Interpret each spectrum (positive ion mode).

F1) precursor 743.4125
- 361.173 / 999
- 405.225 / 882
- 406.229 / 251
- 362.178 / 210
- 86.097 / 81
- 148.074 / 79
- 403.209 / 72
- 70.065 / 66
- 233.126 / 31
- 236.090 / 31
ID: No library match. No formula scored well. Fragments with one fitting formula: 86.097 C5H12N+, 70.065 C4H8N+. Retention 2.5 min.

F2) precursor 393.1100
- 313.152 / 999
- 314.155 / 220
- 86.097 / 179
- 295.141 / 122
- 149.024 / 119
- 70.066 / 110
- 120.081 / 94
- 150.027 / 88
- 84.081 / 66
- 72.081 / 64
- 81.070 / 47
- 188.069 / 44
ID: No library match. No formula scored well. Mass differences fit SO3 to 313.152. Fragments with one fitting formula: 120.081 C8H10N+, 86.097 C5H12N+, 84.081 C5H10N+, 72.081 C4H10N+, 70.066 C4H8N+. Retention 2.6 min.

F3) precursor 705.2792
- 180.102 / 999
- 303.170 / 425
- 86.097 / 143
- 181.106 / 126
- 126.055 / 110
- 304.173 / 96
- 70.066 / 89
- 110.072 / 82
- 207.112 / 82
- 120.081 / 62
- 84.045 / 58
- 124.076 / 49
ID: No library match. No formula scored well. Fragments with one fitting formula: 120.081 C8H10N+, 86.097 C5H12N+, 84.045 C4H6NO+, 70.066 C4H8N+. Retention 2.7 min.

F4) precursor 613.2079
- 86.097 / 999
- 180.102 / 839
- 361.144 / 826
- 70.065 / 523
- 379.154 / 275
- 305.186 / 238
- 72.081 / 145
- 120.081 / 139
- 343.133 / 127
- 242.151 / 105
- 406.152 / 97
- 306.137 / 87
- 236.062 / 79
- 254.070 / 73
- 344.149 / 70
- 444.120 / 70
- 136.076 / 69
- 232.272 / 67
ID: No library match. Ranked ion formulas (unconfirmed): C23H37N2O17+ 0.15. Fragments with one fitting formula: 120.081 C8H10N+, 86.097 C5H12N+, 72.081 C4H10N+, 70.065 C4H8N+. Retention 2.8 min.

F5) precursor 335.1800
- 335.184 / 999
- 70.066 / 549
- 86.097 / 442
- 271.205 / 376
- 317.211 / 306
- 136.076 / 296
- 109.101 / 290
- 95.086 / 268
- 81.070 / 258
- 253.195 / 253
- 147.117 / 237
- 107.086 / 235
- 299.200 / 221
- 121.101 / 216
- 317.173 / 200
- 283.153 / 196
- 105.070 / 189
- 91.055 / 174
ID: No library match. No formula scored well. Fragments with one fitting formula: 147.117 C11H15+, 121.101 C9H13+, 109.101 C8H13+, 107.086 C8H11+, 105.070 C8H9+, 95.086 C7H11+, 91.055 C7H7+, 86.097 C5H12N+, 81.070 C6H9+, 70.066 C4H8N+. Retention 2.8 min.

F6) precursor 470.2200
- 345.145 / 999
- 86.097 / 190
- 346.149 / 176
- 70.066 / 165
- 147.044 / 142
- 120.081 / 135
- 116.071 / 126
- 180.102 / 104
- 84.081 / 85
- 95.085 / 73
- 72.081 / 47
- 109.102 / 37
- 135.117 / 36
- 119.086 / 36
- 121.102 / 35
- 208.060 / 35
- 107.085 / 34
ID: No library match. No formula scored well. Fragments with one fitting formula: 120.081 C8H10N+, 116.071 C5H10NO2+, 95.085 C7H11+, 86.097 C5H12N+, 84.081 C5H10N+, 70.066 C4H8N+. Retention 2.8 min.

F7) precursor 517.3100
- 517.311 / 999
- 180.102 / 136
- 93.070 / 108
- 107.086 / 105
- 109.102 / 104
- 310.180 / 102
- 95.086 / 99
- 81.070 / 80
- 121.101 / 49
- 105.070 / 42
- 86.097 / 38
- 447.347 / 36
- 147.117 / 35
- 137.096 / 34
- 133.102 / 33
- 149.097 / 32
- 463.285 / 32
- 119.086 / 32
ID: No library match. Ranked ion formulas (unconfirmed): C29H45N2O4S+ 0.24. Fragments with one fitting formula: 149.097 C10H13O+, 147.117 C11H15+, 133.102 C10H13+, 121.101 C9H13+, 119.086 C9H11+, 109.102 C8H13+, 107.086 C8H11+, 105.070 C8H9+, 95.086 C7H11+, 93.070 C7H9+, 86.097 C5H12N+, 81.070 C6H9+. Retention 3.8 min.

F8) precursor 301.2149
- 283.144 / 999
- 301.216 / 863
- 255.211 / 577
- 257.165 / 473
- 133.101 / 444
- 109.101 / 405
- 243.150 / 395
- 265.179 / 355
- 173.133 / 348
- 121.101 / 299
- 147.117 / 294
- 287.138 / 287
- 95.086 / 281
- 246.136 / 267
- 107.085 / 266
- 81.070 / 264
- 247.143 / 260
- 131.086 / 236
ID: The ion is C20H29O2+. Likely class: Prenol lipids. Retention 3.9 min.
Annotated peaks: 81.070 C6H9+; 95.086 C7H11+; 107.085 C8H11+; 109.101 C8H13+; 121.101 C9H13+; 131.086 C10H11+; 133.101 C10H13+; 147.117 C11H15+; 173.133 C13H17+; 255.211 C19H27+ loss of CH2O2; 301.216 precursor

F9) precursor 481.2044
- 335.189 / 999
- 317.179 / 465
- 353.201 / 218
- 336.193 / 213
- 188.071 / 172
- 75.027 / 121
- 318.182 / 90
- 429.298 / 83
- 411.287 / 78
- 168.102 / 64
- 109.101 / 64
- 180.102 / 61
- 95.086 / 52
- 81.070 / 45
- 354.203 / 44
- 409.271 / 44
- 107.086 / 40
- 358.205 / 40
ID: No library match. No formula scored well. Fragments with one fitting formula: 109.101 C8H13+, 95.086 C7H11+. Retention 4.2 min.

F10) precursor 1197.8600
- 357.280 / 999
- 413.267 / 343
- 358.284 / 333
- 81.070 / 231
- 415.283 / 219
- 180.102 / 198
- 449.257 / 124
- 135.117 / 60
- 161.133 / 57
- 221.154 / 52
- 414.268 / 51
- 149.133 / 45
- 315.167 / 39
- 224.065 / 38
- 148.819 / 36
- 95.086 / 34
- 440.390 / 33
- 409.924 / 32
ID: [2M+H]+ of C30H62O11; best candidate, uncertain: PPG (10), CC(O)COC(C)COC(C)COC(C)COC(C)COC(C)COC(C)COC(C)COC(C)COC(C)CO. Likely class: Organooxygen compounds. Another ion of the same compound would help confirm this. Retention 4.5 min.
Annotated peaks: 81.070 C6H9+; 135.117 C10H15+; 149.133 C11H17+; 161.133 C12H17+; 221.154 C14H21O2+; 357.280 C24H37O2+; 413.267 C26H37O4+; 415.283 C26H39O4+

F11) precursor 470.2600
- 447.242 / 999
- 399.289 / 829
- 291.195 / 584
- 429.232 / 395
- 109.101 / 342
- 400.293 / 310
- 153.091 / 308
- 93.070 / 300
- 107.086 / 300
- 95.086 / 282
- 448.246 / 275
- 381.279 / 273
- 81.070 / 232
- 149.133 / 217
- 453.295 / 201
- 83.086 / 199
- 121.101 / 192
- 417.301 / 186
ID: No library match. No formula scored well. Fragments with one fitting formula: 149.133 C11H17+, 121.101 C9H13+, 109.101 C8H13+, 107.086 C8H11+, 95.086 C7H11+, 93.070 C7H9+, 83.086 C6H11+, 81.070 C6H9+. Retention 4.6 min.

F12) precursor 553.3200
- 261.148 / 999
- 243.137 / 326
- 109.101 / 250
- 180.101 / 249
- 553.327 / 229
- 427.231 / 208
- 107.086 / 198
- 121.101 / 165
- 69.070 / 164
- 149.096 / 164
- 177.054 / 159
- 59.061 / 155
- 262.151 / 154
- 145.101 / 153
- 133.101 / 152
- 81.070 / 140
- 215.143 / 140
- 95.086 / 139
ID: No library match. No formula scored well. Fragments with one fitting formula: 145.101 C11H13+, 133.101 C10H13+, 121.101 C9H13+, 109.101 C8H13+, 107.086 C8H11+, 95.086 C7H11+, 81.070 C6H9+, 69.070 C5H9+, 59.061 C2H7N2+. Retention 4.7 min.

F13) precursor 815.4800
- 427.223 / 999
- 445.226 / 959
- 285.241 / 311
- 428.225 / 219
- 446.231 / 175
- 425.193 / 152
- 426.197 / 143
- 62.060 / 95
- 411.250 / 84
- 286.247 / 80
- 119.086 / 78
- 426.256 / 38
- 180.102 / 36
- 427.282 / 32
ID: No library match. No formula scored well. Fragments with one fitting formula: 119.086 C9H11+, 62.060 C2H8NO+. Retention 4.8 min.

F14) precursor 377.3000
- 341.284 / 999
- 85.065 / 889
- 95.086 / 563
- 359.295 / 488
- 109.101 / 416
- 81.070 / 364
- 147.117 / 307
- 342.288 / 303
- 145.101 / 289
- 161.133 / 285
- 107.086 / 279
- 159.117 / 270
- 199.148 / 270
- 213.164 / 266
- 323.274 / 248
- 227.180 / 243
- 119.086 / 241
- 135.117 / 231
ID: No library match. No formula scored well. Fragments with one fitting formula: 161.133 C12H17+, 159.117 C12H15+, 147.117 C11H15+, 145.101 C11H13+, 135.117 C10H15+, 119.086 C9H11+, 109.101 C8H13+, 107.086 C8H11+, 95.086 C7H11+, 81.070 C6H9+. Retention 4.8 min.

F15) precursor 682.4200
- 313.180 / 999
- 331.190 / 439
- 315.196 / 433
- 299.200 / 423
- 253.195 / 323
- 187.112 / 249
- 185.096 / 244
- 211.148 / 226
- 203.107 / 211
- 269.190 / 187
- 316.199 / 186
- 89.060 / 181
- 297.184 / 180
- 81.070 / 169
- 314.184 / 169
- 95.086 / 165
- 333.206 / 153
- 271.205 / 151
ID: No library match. No formula scored well. Fragments with one fitting formula: 95.086 C7H11+, 89.060 C4H9O2+, 81.070 C6H9+. Retention 5.1 min.

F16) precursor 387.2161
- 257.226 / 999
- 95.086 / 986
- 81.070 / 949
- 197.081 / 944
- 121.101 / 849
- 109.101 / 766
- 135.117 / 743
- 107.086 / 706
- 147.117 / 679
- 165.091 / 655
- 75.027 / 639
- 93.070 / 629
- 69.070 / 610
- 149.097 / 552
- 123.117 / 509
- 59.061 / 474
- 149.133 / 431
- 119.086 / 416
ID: Ion formula probably C23H31O5+. Retention 5.3 min.
Annotated peaks: 69.070 C5H9+; 81.070 C6H9+; 93.070 C7H9+; 95.086 C7H11+; 107.086 C8H11+; 109.101 C8H13+; 119.086 C9H11+; 121.101 C9H13+; 123.117 C9H15+; 135.117 C10H15+; 147.117 C11H15+; 149.097 C10H13O+; 149.133 C11H17+; 165.091 C10H13O2+; 197.081 C10H13O4+; 257.226 C19H29+

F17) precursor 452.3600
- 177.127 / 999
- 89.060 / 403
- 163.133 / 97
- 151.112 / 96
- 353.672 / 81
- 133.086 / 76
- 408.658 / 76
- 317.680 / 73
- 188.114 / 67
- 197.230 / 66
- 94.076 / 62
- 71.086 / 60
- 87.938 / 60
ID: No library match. Ranked ion formulas (unconfirmed): C23H50NO7+ 0.15. Fragments with one fitting formula: 163.133 C8H19O3+, 89.060 C4H9O2+, 71.086 C5H11+. Retention 6.2 min.

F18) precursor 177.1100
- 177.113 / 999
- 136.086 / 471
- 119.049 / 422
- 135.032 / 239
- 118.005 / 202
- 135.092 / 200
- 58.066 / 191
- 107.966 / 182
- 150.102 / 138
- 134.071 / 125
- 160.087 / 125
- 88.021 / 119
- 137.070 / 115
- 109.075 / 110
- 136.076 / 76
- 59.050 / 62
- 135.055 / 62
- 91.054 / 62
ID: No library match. No formula scored well. Fragments with one fitting formula: 58.066 C3H8N+. Retention 6.7 min.

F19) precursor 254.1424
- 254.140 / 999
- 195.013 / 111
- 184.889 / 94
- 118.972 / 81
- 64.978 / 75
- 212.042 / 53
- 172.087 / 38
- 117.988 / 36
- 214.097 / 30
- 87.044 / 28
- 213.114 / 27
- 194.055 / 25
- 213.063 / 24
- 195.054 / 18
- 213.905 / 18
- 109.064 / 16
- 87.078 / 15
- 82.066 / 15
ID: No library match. No formula scored well. Fragments with one fitting formula: 82.066 C5H8N+. Retention 7.0 min.

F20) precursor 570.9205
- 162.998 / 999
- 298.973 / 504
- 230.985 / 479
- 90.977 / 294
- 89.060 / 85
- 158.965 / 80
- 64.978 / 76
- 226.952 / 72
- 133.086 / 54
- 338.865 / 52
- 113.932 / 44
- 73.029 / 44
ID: Likely inorganic or metal-containing ion. Retention 7.6 min.

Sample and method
Source: Rattus norvegicus
MS platform: Q Exactive
Run details: material: feces
Study: ONR RatStudy
